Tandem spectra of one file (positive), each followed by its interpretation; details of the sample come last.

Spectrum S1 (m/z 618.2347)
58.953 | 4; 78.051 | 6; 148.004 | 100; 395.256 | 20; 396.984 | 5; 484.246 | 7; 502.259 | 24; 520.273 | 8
Tentatively 3-Sulfocholyltaurine, CC(CCC(=O)NCCS(=O)(=O)O)C1CCC2C3C(O)CC4CC(OS(=O)(=O)O)CCC4(C)C3CC(O)C12C or a related isomer (C26H45NO10S2, [M+Na]+). Likely class: Steroids and steroid derivatives. Estimated probability 0.51. tR 5.4 min.
Possible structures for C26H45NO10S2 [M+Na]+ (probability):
3-Sulfocholyltaurine, CC(CCC(=O)NCCS(=O)(=O)O)C1CCC2C3C(O)CC4CC(OS(=O)(=O)O)CCC4(C)C3CC(O)C12C 0.14
CC(CCC(=O)NCCS(=O)(=O)O)C1CCC2C3C(OS(=O)(=O)O)CC4CC(O)CCC4(C)C3CC(O)C12C 0.09
CC(CCC(=O)NCCS(=O)(=O)O)C1CCC2C3C(OS(=O)(=O)O)C(O)C4CC(O)CCC4(C)C3CCC12C 0.07
other 0.70
Assigned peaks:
520.273 = C26H43NNaO6S+
148.004 = C2H7NNaO3S+

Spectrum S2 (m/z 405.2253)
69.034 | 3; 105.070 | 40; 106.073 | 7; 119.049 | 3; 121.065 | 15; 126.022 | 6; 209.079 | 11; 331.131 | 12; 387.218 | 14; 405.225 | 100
Low-mass fragments fit 121.065 C8H9O+, 105.070 C8H9+, 69.034 C4H5O+. tR 5.4 min.

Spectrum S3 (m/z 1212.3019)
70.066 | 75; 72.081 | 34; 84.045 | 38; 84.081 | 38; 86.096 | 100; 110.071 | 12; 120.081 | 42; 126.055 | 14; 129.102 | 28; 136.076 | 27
Low-mass fragments fit 129.102 C6H13N2O+, 126.055 C6H8NO2+, 120.081 C8H10N+, 110.071 C5H8N3+, 86.096 C5H12N+, 84.081 C5H10N+, 84.045 C4H6NO+, 72.081 C4H10N+, 70.066 C4H8N+. tR 5.4 min.

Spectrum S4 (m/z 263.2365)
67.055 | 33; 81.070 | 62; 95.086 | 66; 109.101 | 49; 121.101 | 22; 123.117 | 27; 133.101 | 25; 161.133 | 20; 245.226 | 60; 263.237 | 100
Composition C18H31O+; not identified further. Likely class: Fatty Acyls. Estimated probability 1.00. tR 5.3 min.
Assigned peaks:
263.237 = C18H31O+ (precursor)
245.226 = C18H29+
161.133 = C12H17+
133.101 = C10H13+
123.117 = C9H15+
121.101 = C9H13+
109.101 = C8H13+
95.086 = C7H11+
81.070 = C6H9+
67.055 = C5H7+

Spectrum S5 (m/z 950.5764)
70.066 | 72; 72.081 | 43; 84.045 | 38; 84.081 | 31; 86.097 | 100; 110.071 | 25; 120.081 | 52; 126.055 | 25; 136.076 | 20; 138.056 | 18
Low-mass fragments fit 138.056 C7H8NO2+, 136.076 C8H10NO+, 126.055 C6H8NO2+, 120.081 C8H10N+, 110.071 C5H8N3+, 86.097 C5H12N+, 84.081 C5H10N+, 84.045 C4H6NO+, 72.081 C4H10N+, 70.066 C4H8N+. tR 5.4 min.

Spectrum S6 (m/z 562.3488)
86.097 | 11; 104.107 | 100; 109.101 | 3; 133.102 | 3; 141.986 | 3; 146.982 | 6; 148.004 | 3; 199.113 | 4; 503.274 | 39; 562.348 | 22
Tentatively the lipid LPC 18:0;O (C26H54NO8P, [M+Na]+). Estimated probability 0.89. tR 5.5 min.
Assigned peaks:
562.348 = C26H54NNaO8P+ (precursor)
503.274 = C23H45NaO8P+
146.982 = C2H5NaO4P+
104.107 = C5H14NO+
86.097 = C5H12N+

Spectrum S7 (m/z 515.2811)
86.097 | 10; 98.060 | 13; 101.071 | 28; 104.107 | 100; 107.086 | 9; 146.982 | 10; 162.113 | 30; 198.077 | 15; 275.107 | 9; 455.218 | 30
Low-mass fragments fit 162.113 C7H16NO3+, 107.086 C8H11+, 104.107 C5H14NO+, 101.071 C4H9N2O+, 98.060 C5H8NO+, 86.097 C5H12N+. Formula candidates: C21H43N2O12+ (81% of fragment height). tR 5.5 min.

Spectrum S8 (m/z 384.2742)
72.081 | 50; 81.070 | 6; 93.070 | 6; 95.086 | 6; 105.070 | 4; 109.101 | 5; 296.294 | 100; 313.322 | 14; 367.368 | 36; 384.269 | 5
Ion formula probably C21H38NO5+. Estimated probability 0.81. tR 5.3 min.
Assigned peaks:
296.294 = C19H38NO+
109.101 = C8H13+
105.070 = C8H9+
95.086 = C7H11+
93.070 = C7H9+
81.070 = C6H9+
72.081 = C4H10N+
